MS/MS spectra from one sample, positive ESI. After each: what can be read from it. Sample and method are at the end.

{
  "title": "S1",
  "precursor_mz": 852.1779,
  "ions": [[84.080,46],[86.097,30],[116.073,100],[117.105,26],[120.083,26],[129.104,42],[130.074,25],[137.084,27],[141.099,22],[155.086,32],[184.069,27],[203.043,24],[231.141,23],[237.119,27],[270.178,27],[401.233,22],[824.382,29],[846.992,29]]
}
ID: Small ions: 155.086 C12H11+, 86.097 C5H12N+, 84.080 C5H10N+. Often a marker: 86.097 (leucine or isoleucine immonium), 84.080 (lysine or pipecolate immonium); isomers are possible. No confident formula. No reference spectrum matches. RT = 7.5 min

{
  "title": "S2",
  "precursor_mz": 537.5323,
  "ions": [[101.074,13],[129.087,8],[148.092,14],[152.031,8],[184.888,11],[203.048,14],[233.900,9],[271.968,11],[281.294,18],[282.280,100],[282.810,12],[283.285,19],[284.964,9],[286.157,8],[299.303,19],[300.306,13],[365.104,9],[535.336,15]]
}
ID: Ion formula probably C34H69N2O2+. This scan alone may not settle the call. (p = 0.73). RT = 12.8 min.
Annotated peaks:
- 281.294 C18H37N2+
- 282.280 C18H36NO+
- 299.303 C18H39N2O+
Possible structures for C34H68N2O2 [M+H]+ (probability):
- N-[2-(hexadecanoylamino)ethyl]hexadecanamide, CCCCCCCCCCCCCCCC(=O)NCCNC(=O)CCCCCCCCCCCCCCC: 24%
- something else: 76%

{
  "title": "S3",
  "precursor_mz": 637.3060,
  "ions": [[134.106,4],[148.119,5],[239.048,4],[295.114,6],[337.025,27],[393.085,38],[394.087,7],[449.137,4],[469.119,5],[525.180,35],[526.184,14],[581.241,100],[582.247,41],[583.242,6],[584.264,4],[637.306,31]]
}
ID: Ion formula probably C33H51O8P2+. (p = 0.58). RT = 11.0 min.
Annotated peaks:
- 393.085 C15H23O8P2+
- 469.119 C21H27O8P2+
- 525.180 C25H35O8P2+
- 581.241 C29H43O8P2+ loss of C4H8
- 637.306 C33H51O8P2+ (precursor)
Possible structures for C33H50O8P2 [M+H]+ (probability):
- CC(C)(C)c1ccc(OP2(=O)OCC3(CO2)COP(=O)(Oc2ccc(C(C)(C)C)cc2C(C)(C)C)OC3)c(C(C)(C)C)c1: 47%
- something else: 53%

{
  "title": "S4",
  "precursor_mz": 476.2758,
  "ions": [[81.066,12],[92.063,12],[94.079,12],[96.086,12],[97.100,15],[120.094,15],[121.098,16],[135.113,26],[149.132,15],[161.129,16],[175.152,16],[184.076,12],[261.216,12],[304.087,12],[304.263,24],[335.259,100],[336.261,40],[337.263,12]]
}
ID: Ion formula probably C23H43NO7P+. (p = 0.76). RT = 7.9 min.
Annotated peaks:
- 97.100 C7H13+
- 149.132 C11H17+
- 184.076 C12H10NO+
- 304.263 C20H34NO+
- 335.259 C21H35O3+

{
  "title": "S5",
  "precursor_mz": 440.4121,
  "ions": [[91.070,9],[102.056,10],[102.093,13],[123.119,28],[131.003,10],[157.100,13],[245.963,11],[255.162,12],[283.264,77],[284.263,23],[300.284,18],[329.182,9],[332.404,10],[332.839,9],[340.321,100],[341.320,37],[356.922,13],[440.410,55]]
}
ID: The ion is C27H54NO3+. This scan alone may not settle the call. (p = 0.91). RT = 9.3 min.
Annotated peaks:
- 157.100 C12H13+
- 283.264 C18H35O2+
- 340.321 C21H42NO2+
- 341.320 C25H41+ loss of C2H13NO3
- 440.410 C27H54NO3+ (precursor)

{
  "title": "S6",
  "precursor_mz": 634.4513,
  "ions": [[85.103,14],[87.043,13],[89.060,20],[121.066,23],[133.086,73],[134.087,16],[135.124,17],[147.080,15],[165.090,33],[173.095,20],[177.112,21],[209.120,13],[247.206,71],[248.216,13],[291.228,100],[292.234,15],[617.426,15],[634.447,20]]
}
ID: The ion is C33H64NO10+. Class: Phenol ethers. (p = 0.96). RT = 9.4 min.
Annotated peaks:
- 87.043 C4H7O2+
- 89.060 C4H9O2+
- 133.086 C6H13O3+
- 147.080 C10H11O+
- 165.090 C10H13O2+
- 173.095 C12H13O+
- 177.112 C8H17O4+
- 247.206 C17H27O+
- 617.426 C33H61O10+ loss of NH3
- 634.447 C33H64NO10+ (precursor)

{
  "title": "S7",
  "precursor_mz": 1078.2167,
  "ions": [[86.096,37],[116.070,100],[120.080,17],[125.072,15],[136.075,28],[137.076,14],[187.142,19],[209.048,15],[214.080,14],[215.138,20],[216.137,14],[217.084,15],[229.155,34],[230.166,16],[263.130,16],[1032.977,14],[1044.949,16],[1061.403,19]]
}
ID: Small ions: 125.072 C6H9N2O+, 116.070 C5H10NO2+, 86.096 C5H12N+. Often a marker: 86.096 (leucine or isoleucine immonium); isomers are possible. No confident formula. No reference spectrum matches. RT = 7.2 min

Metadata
Organism or sample type: Solanum tuberosum
MS platform: maXis Impact
Material: potato tuber
Flesh color: Red
Method: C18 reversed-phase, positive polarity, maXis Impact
Treatment: Steamed
Strain: All Red
Study: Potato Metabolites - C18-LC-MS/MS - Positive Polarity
